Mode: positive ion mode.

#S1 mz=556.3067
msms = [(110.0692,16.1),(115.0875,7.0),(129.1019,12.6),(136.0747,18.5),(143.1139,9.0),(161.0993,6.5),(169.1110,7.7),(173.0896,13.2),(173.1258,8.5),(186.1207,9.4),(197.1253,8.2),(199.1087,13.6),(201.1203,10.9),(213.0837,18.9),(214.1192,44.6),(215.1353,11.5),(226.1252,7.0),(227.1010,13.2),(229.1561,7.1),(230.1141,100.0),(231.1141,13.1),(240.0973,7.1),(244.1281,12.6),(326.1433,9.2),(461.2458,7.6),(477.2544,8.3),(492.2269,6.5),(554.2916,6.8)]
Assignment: Fragments with one fitting formula: 129.1019 C6H13N2O+. tR 185 s.

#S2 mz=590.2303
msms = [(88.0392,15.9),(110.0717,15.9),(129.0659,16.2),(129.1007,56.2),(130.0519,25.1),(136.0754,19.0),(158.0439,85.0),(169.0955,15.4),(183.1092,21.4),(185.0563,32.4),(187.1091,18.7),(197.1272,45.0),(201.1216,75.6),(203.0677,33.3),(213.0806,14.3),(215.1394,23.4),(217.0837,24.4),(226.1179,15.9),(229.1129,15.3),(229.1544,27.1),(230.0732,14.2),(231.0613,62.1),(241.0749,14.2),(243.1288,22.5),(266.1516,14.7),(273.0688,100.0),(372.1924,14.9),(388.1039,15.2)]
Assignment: Fragments with one fitting formula: 136.0754 C8H10NO+, 88.0392 C3H6NO2+. tR 185 s.

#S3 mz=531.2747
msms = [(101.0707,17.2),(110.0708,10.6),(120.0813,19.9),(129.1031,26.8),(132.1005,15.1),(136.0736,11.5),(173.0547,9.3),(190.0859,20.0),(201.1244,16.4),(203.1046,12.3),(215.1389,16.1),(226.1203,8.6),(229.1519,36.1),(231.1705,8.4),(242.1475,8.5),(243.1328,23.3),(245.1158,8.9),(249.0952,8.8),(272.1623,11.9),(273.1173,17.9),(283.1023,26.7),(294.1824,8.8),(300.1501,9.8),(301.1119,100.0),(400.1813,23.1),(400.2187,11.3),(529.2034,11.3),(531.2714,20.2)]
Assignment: Fragments with one fitting formula: 173.0547 C6H9N2O4+, 110.0708 C5H8N3+, 101.0707 C4H9N2O+. tR 185 s.

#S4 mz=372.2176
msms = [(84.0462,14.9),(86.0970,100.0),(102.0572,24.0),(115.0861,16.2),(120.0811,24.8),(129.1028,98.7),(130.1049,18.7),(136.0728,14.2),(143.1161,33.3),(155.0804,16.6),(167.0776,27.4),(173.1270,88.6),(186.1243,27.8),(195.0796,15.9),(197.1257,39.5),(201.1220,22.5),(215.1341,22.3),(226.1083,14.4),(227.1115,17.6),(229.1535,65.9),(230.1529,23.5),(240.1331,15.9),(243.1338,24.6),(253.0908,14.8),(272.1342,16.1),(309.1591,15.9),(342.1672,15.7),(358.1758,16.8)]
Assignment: Fragments with one fitting formula: 120.0811 C8H10N+, 115.0861 C5H11N2O+. tR 186 s.

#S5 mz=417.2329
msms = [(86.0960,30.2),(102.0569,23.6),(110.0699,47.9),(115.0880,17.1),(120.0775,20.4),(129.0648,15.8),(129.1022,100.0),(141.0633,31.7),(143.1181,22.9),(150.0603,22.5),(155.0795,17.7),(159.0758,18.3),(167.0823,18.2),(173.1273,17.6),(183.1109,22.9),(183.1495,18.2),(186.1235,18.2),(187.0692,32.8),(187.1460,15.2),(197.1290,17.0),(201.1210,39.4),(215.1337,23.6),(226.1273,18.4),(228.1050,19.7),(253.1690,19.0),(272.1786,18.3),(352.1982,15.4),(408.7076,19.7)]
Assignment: Fragments with one fitting formula: 143.1181 C7H15N2O+, 129.1022 C6H13N2O+, 86.0960 C5H12N+. tR 187 s.

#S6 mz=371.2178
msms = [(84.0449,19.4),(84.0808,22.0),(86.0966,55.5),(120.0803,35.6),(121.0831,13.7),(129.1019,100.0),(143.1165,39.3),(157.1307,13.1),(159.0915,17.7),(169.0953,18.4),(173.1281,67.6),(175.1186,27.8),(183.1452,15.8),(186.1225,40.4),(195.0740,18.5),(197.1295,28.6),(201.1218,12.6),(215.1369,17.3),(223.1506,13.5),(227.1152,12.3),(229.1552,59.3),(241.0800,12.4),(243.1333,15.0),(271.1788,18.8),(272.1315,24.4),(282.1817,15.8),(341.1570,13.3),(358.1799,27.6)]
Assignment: Fragments with one fitting formula: 173.1281 C8H17N2O2+, 129.1019 C6H13N2O+, 86.0966 C5H12N+. tR 188 s.

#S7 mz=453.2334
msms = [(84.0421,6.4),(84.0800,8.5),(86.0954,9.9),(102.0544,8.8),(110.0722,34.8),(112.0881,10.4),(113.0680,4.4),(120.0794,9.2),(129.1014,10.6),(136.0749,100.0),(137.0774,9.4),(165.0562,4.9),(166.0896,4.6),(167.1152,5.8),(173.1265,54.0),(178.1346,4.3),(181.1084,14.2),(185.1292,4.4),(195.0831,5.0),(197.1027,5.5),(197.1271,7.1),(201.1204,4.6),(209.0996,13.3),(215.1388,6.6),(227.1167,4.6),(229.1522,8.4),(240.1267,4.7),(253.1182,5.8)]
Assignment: Tentatively CC(C)CC(NC(=O)C(N)CO)C(=O)NC(Cc1ccc(O)cc1)C(=O)NC(C)C(=O)O or a related isomer (C21H32N4O7, [M+H]+). tR 188 s.
Ranked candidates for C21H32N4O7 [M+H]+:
  0.16 CC(C)CC(NC(=O)C(N)CO)C(=O)NC(Cc1ccc(O)cc1)C(=O)NC(C)C(=O)O
  0.04 CCC(C)C(NC(=O)C(N)CO)C(=O)NC(Cc1ccc(O)cc1)C(=O)NC(C)C(=O)O (in silico)
  0.80 not listed

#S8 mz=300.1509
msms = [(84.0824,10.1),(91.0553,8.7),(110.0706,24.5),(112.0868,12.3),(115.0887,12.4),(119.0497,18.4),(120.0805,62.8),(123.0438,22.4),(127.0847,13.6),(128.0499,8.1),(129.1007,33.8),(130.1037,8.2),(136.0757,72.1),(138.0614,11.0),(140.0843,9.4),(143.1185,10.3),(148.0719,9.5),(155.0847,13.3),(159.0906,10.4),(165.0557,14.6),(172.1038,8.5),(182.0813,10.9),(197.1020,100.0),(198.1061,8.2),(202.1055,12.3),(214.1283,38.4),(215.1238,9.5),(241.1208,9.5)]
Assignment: Fragments with one fitting formula: 155.0847 C12H11+, 120.0805 C8H10N+, 110.0706 C5H8N3+. tR 188 s.

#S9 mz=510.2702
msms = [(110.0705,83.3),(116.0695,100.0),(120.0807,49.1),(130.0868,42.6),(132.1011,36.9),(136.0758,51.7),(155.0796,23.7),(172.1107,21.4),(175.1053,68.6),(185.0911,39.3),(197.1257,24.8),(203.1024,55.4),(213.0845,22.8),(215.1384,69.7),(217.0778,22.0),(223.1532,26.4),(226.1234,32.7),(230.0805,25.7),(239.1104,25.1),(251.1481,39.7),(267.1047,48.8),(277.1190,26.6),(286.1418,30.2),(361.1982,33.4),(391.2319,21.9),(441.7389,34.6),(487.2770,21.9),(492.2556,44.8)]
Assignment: Fragments with one fitting formula: 136.0758 C8H10NO+, 116.0695 C5H10NO2+, 110.0705 C5H8N3+. tR 188 s.

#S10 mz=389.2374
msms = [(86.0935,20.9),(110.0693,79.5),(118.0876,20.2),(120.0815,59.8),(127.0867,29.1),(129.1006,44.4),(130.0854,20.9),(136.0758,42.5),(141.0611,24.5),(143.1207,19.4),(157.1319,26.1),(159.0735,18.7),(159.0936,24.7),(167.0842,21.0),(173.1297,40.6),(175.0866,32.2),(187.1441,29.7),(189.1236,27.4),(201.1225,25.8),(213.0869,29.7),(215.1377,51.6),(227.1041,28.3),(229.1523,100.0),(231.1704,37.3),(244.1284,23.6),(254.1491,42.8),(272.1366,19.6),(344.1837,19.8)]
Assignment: Fragments with one fitting formula: 136.0758 C8H10NO+, 127.0867 C6H11N2O+. tR 188 s.

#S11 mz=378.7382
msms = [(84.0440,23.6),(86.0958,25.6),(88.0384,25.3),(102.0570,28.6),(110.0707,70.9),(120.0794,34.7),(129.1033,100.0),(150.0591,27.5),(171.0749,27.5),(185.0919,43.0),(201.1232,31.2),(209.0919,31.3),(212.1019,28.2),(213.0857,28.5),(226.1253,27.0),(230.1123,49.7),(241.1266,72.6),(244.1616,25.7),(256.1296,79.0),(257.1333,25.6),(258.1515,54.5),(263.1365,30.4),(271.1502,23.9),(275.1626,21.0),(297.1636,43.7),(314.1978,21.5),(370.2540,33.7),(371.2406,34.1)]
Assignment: Fragments with one fitting formula: 110.0707 C5H8N3+, 88.0384 C3H6NO2+, 86.0958 C5H12N+. tR 188 s.

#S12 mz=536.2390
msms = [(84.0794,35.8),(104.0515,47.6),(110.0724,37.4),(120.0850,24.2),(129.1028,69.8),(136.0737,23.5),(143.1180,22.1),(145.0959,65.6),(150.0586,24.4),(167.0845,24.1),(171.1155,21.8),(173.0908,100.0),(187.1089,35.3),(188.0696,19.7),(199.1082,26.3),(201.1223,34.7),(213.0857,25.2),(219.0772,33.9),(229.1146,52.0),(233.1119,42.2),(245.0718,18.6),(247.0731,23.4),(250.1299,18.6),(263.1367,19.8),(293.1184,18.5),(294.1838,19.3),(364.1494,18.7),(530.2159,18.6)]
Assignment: Fragments with one fitting formula: 173.0908 C7H13N2O3+, 145.0959 C6H13N2O2+, 143.1180 C7H15N2O+. tR 188 s.

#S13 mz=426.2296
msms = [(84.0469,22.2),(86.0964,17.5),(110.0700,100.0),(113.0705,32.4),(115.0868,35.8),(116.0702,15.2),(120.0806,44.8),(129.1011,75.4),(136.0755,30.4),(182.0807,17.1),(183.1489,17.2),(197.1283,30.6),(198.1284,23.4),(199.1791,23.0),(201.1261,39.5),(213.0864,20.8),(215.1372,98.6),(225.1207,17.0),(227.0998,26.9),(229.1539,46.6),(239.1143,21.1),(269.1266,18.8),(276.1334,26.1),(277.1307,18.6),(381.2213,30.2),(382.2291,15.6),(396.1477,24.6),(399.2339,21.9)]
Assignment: Fragments with one fitting formula: 120.0806 C8H10N+, 115.0868 C5H11N2O+, 113.0705 C5H9N2O+. tR 189 s.

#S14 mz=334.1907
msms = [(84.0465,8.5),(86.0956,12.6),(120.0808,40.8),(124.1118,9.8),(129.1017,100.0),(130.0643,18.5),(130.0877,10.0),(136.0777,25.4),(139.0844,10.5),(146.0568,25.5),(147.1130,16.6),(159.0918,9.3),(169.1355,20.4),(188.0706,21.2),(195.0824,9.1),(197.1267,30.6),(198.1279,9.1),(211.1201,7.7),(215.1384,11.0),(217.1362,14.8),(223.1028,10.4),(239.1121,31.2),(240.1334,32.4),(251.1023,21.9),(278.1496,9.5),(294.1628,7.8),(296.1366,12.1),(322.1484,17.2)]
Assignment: Fragments with one fitting formula: 130.0643 C9H8N+, 120.0808 C8H10N+, 86.0956 C5H12N+. tR 189 s.

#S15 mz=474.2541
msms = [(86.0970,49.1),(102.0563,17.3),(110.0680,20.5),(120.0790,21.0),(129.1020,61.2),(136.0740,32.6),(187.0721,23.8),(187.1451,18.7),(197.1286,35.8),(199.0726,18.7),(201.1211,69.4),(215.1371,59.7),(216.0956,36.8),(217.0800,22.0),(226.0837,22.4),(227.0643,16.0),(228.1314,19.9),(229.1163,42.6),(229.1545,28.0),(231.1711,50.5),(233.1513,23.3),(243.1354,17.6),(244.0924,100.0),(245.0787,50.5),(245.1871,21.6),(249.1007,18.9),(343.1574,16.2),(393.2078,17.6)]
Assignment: Best ion formula, uncertain: C20H36N5O8+. A better scan would help confirm this. tR 190 s.

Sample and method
Sample origin: Homo sapiens
Acquired on: maXis
Sample: material: sputum; extract: ethyl acetate and methanol; method: Bruker maXis Impact II, C18 reversed-phase LC-MS/MS; clinical group: cystic fibrosis
Project: Longitudinal CF Sputum Samples
Keywords: Cystic Fibrosis
Repository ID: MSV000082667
